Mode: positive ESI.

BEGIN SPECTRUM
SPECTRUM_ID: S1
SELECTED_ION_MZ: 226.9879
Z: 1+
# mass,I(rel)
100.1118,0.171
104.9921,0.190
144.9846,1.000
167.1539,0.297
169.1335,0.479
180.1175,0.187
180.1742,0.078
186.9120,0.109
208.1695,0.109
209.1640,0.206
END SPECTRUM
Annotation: Likely salt cluster ion: C4H7O5Na4+. This scan alone may not settle the call. (p = 0.95). Eluted at 2.7 min.

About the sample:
Instrument: LTQ Velos ETD
Method: LC-MS/MS lipidomics, positive mode
Run type: pooled QC
Title: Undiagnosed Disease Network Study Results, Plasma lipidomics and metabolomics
